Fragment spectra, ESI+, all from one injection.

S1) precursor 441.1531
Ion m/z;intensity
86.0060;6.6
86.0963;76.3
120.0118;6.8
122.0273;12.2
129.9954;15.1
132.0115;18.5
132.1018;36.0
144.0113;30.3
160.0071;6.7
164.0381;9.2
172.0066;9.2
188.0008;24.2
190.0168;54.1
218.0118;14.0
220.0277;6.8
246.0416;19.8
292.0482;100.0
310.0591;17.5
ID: Low-mass fragments fit 132.1018 C6H14NO2+, 86.0963 C5H12N+. Observed at 1.1 min.

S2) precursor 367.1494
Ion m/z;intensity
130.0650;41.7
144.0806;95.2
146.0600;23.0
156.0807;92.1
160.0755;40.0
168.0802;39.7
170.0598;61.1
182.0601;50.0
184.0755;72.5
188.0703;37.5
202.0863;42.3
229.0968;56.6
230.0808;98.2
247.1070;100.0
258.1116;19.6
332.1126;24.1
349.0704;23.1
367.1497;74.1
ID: Possibly a dimer of the ion at 184.0755. Neutral losses: H2O + NH3 to 332.1126. Candidate ion formulas, none certain: C17H23N2O7+, score 0.91. Top candidate: [M+H]+ of C17H22N2O7. Assuming C17H23N2O7+: fragments: 332.1126 C17H18NO6+, 258.1116 C15H16NO3+, 247.1070 C13H15N2O3+, 230.0808 C13H12NO3+, 229.0968 C13H13N2O2+, 202.0863 C12H12NO2+, 188.0703 C11H10NO2+, 184.0755 C12H10NO+, 182.0601 C12H8NO+, 170.0598 C11H8NO+, 168.0802 C12H10N+, 160.0755 C10H10NO+, 156.0807 C11H10N+, 146.0600 C9H8NO+, 144.0806 C10H10N+, 130.0650 C9H8N+. Observed at 1.3 min.

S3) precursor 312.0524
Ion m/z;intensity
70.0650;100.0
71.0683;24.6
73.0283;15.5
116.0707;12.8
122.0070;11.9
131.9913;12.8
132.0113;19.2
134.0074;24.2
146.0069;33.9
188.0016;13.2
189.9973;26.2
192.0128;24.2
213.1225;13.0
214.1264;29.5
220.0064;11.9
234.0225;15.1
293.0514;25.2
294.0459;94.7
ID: Low-mass fragments fit 116.0707 C5H10NO2+, 73.0283 C3H5O2+, 70.0650 C4H8N+. Observed at 1.3 min.

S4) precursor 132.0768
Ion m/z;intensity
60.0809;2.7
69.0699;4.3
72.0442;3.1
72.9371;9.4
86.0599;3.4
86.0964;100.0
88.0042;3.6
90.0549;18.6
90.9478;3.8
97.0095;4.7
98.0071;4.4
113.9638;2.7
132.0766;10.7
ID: Composition C4H10N3O2+; not identified further. Some main peaks are unassigned, so the spectrum may be mixed. Observed at 2.2 min.

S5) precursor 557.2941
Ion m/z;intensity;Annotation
60.0445;7.2;C2H6NO+
70.0651;100.0;C4H8N+
72.0807;8.7;C4H10N+
84.0443;15.6;C4H6NO+
84.0807;5.1;C5H10N+
86.0958;4.5;C5H12N+
102.0548;5.0;C4H8NO2+
120.0808;4.8;
169.1339;14.5;C9H17N2O+
181.0612;5.5;C8H9N2O3+
197.1289;11.2;C10H17N2O2+
226.0827;5.6;C9H12N3O4+
244.0924;7.7;C9H14N3O5+
255.0974;5.0;C11H15N2O5+
314.2073;14.6;C15H28N3O4+
394.2088;5.0;C18H28N5O5+ (C6H13NO4 lost)
447.9046;5.3;
550.9414;7.1;
ID: Ion C24H41N6O9+, likely [M+H]+ of C24H40N6O9; structure open. This scan alone may not settle the call. Estimated probability 0.78. Observed at 3.6 min.

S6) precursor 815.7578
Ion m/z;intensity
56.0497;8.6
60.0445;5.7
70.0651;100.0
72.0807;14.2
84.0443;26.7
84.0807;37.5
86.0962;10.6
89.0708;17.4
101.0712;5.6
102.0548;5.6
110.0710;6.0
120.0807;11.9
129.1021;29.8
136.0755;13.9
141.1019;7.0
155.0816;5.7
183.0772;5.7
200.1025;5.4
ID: Low-mass fragments fit 155.0816 C7H11N2O2+, 141.1019 C7H13N2O+, 136.0755 C8H10NO+, 110.0710 C5H8N3+, 102.0548 C4H8NO2+, 101.0712 C4H9N2O+, 89.0708 C3H9N2O+, 86.0962 C5H12N+, 84.0807 C5H10N+, 84.0443 C4H6NO+, 72.0807 C4H10N+, 70.0651 C4H8N+, 60.0445 C2H6NO+, 56.0497 C3H6N+. Observed at 3.7 min.

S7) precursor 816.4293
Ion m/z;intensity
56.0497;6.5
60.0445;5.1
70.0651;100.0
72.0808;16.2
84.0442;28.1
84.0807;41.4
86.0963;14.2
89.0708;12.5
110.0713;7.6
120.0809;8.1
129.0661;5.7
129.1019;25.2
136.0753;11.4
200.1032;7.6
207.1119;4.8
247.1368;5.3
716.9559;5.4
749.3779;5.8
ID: Low-mass fragments fit 136.0753 C8H10NO+, 129.0661 C5H9N2O2+, 110.0713 C5H8N3+, 89.0708 C3H9N2O+, 86.0963 C5H12N+, 84.0807 C5H10N+, 84.0442 C4H6NO+, 72.0808 C4H10N+, 70.0651 C4H8N+, 60.0445 C2H6NO+, 56.0497 C3H6N+. Observed at 3.7 min.

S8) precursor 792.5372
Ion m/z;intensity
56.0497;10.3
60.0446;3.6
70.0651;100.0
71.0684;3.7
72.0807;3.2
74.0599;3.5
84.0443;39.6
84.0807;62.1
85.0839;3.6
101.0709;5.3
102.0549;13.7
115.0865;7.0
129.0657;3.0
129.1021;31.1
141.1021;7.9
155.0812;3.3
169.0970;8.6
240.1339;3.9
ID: Low-mass fragments fit 169.0970 C8H13N2O2+, 141.1021 C7H13N2O+, 115.0865 C5H11N2O+, 102.0549 C4H8NO2+, 101.0709 C4H9N2O+, 84.0807 C5H10N+, 84.0443 C4H6NO+, 70.0651 C4H8N+, 56.0497 C3H6N+. Observed at 3.7 min.

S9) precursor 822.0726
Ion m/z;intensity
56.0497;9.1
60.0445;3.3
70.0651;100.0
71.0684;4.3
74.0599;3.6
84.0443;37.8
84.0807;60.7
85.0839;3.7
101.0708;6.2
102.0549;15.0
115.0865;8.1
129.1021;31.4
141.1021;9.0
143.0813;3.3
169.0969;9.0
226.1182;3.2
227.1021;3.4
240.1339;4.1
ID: Low-mass fragments fit 169.0969 C8H13N2O2+, 141.1021 C7H13N2O+, 115.0865 C5H11N2O+, 102.0549 C4H8NO2+, 101.0708 C4H9N2O+, 84.0807 C5H10N+, 84.0443 C4H6NO+, 70.0651 C4H8N+, 56.0497 C3H6N+. Observed at 3.7 min.

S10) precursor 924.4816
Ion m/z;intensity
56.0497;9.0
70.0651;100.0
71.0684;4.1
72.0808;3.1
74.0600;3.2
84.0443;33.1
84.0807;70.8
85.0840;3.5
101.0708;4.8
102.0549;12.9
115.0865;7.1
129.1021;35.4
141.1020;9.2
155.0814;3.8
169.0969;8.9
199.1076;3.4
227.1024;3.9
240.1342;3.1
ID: Low-mass fragments fit 169.0969 C8H13N2O2+, 141.1020 C7H13N2O+, 115.0865 C5H11N2O+, 102.0549 C4H8NO2+, 84.0807 C5H10N+, 84.0443 C4H6NO+, 70.0651 C4H8N+, 56.0497 C3H6N+. Observed at 3.7 min.

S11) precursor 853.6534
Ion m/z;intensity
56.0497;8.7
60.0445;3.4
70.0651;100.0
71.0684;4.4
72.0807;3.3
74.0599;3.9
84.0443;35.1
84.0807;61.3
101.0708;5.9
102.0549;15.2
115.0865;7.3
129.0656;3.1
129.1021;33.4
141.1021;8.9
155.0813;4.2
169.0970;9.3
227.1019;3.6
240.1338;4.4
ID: Low-mass fragments fit 169.0970 C8H13N2O2+, 141.1021 C7H13N2O+, 115.0865 C5H11N2O+, 102.0549 C4H8NO2+, 101.0708 C4H9N2O+, 84.0807 C5H10N+, 84.0443 C4H6NO+, 70.0651 C4H8N+, 56.0497 C3H6N+. Observed at 3.7 min.

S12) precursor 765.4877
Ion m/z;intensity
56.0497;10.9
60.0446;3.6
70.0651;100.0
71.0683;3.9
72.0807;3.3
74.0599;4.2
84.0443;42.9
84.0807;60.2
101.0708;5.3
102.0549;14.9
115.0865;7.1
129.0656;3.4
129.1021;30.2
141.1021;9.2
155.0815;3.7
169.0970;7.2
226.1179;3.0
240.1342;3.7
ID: Low-mass fragments fit 169.0970 C8H13N2O2+, 141.1021 C7H13N2O+, 115.0865 C5H11N2O+, 102.0549 C4H8NO2+, 101.0708 C4H9N2O+, 84.0807 C5H10N+, 84.0443 C4H6NO+, 70.0651 C4H8N+, 56.0497 C3H6N+. Observed at 3.7 min.

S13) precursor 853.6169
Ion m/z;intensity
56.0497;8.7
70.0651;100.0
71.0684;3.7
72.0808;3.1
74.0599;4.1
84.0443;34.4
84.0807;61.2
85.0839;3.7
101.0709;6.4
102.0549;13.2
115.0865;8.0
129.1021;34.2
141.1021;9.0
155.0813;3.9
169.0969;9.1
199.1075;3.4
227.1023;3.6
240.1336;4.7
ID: Low-mass fragments fit 169.0969 C8H13N2O2+, 141.1021 C7H13N2O+, 115.0865 C5H11N2O+, 102.0549 C4H8NO2+, 101.0709 C4H9N2O+, 84.0807 C5H10N+, 84.0443 C4H6NO+, 70.0651 C4H8N+, 56.0497 C3H6N+. Observed at 3.7 min.

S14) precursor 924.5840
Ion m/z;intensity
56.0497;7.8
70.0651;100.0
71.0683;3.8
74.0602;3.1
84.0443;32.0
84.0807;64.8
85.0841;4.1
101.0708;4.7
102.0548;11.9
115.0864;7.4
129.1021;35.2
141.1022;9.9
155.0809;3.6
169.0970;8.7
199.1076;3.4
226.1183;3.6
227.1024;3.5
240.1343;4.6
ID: Low-mass fragments fit 169.0970 C8H13N2O2+, 141.1022 C7H13N2O+, 115.0864 C5H11N2O+, 102.0548 C4H8NO2+, 84.0807 C5H10N+, 84.0443 C4H6NO+, 70.0651 C4H8N+, 56.0497 C3H6N+. Observed at 3.7 min.

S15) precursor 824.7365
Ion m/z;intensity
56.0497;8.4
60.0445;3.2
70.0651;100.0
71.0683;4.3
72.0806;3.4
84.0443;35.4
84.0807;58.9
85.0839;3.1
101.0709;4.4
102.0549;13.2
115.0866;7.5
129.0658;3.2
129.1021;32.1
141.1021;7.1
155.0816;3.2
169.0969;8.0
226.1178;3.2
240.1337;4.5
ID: Low-mass fragments fit 169.0969 C8H13N2O2+, 141.1021 C7H13N2O+, 115.0866 C5H11N2O+, 102.0549 C4H8NO2+, 84.0807 C5H10N+, 84.0443 C4H6NO+, 70.0651 C4H8N+, 56.0497 C3H6N+. Observed at 3.7 min.

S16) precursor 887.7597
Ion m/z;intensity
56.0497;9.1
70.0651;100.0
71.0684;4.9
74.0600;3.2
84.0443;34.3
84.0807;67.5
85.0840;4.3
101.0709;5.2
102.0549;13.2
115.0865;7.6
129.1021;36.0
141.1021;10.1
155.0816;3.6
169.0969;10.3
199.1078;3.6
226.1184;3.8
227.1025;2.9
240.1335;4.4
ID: Low-mass fragments fit 169.0969 C8H13N2O2+, 141.1021 C7H13N2O+, 115.0865 C5H11N2O+, 102.0549 C4H8NO2+, 101.0709 C4H9N2O+, 84.0807 C5H10N+, 84.0443 C4H6NO+, 70.0651 C4H8N+, 56.0497 C3H6N+. Observed at 3.7 min.

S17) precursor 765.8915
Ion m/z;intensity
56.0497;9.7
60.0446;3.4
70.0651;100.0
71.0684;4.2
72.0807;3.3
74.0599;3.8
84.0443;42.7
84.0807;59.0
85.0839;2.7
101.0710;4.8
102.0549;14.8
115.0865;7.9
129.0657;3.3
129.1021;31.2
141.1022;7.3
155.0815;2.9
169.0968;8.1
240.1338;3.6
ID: Low-mass fragments fit 169.0968 C8H13N2O2+, 141.1022 C7H13N2O+, 115.0865 C5H11N2O+, 102.0549 C4H8NO2+, 84.0807 C5H10N+, 84.0443 C4H6NO+, 70.0651 C4H8N+, 56.0497 C3H6N+. Observed at 3.7 min.

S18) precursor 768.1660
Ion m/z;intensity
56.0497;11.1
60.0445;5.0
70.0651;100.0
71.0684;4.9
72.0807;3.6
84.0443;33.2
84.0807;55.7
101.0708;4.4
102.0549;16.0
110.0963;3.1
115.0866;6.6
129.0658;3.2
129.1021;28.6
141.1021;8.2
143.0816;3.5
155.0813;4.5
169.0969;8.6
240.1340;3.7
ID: Low-mass fragments fit 169.0969 C8H13N2O2+, 141.1021 C7H13N2O+, 115.0866 C5H11N2O+, 102.0549 C4H8NO2+, 84.0807 C5H10N+, 84.0443 C4H6NO+, 70.0651 C4H8N+, 60.0445 C2H6NO+, 56.0497 C3H6N+. Observed at 3.7 min.

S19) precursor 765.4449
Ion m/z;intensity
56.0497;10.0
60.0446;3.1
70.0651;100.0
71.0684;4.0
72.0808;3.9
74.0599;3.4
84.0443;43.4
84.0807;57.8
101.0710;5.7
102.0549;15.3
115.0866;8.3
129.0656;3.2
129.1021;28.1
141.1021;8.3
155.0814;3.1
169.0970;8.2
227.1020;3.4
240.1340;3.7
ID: Low-mass fragments fit 169.0970 C8H13N2O2+, 141.1021 C7H13N2O+, 115.0866 C5H11N2O+, 102.0549 C4H8NO2+, 101.0710 C4H9N2O+, 84.0807 C5H10N+, 84.0443 C4H6NO+, 70.0651 C4H8N+, 56.0497 C3H6N+. Observed at 3.7 min.

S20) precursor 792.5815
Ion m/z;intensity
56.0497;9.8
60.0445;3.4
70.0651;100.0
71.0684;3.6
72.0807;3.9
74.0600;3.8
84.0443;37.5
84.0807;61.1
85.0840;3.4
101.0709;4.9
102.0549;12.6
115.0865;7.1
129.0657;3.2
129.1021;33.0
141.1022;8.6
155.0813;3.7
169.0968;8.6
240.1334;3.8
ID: Low-mass fragments fit 169.0968 C8H13N2O2+, 141.1022 C7H13N2O+, 115.0865 C5H11N2O+, 102.0549 C4H8NO2+, 84.0807 C5H10N+, 84.0443 C4H6NO+, 70.0651 C4H8N+, 56.0497 C3H6N+. Observed at 3.7 min.

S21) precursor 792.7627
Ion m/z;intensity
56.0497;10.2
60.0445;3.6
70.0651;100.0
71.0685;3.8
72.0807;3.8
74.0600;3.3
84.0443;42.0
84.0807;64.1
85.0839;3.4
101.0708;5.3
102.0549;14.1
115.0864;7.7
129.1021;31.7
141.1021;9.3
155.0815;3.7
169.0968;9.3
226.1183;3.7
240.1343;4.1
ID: Low-mass fragments fit 169.0968 C8H13N2O2+, 141.1021 C7H13N2O+, 115.0864 C5H11N2O+, 102.0549 C4H8NO2+, 101.0708 C4H9N2O+, 84.0807 C5H10N+, 84.0443 C4H6NO+, 70.0651 C4H8N+, 56.0497 C3H6N+. Observed at 3.7 min.

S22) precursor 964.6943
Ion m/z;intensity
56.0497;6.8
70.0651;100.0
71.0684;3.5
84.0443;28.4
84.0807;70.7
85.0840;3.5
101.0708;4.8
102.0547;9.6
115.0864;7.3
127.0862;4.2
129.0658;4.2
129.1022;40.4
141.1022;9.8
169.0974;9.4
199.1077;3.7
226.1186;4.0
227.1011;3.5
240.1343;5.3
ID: Low-mass fragments fit 169.0974 C8H13N2O2+, 141.1022 C7H13N2O+, 115.0864 C5H11N2O+, 102.0547 C4H8NO2+, 84.0807 C5H10N+, 84.0443 C4H6NO+, 70.0651 C4H8N+, 56.0497 C3H6N+. Observed at 3.8 min.

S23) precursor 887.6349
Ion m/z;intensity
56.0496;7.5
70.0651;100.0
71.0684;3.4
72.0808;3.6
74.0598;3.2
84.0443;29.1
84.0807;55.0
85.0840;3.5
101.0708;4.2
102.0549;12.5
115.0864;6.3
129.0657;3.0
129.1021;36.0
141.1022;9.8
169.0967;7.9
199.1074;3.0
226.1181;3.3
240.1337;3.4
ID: Low-mass fragments fit 141.1022 C7H13N2O+, 115.0864 C5H11N2O+, 102.0549 C4H8NO2+, 84.0807 C5H10N+, 84.0443 C4H6NO+, 70.0651 C4H8N+, 56.0496 C3H6N+. Observed at 3.8 min.

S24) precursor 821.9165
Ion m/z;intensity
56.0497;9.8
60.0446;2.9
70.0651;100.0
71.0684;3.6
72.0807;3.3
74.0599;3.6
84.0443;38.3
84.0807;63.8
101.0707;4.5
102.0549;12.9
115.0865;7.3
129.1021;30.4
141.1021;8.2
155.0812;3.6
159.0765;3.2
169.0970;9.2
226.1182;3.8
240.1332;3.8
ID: Low-mass fragments fit 169.0970 C8H13N2O2+, 141.1021 C7H13N2O+, 115.0865 C5H11N2O+, 102.0549 C4H8NO2+, 84.0807 C5H10N+, 84.0443 C4H6NO+, 70.0651 C4H8N+, 56.0497 C3H6N+. Observed at 3.8 min.

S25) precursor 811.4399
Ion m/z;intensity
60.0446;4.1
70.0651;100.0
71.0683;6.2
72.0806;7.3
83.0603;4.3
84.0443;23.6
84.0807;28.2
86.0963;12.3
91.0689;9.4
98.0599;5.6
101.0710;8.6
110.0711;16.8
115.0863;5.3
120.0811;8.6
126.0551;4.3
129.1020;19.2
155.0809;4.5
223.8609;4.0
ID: Low-mass fragments fit 115.0863 C5H11N2O+, 110.0711 C5H8N3+, 101.0710 C4H9N2O+, 98.0599 C5H8NO+, 86.0963 C5H12N+, 84.0807 C5H10N+, 84.0443 C4H6NO+, 72.0806 C4H10N+, 70.0651 C4H8N+. Observed at 3.8 min.

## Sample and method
Organism: Mus musculus
Mass spectrometer: Q Exactive
Study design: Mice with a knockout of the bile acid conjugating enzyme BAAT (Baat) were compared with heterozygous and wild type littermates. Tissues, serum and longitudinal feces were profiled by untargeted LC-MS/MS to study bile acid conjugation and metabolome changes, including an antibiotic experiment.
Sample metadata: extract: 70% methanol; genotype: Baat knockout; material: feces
Title: BAAT knockout mouse metabolome
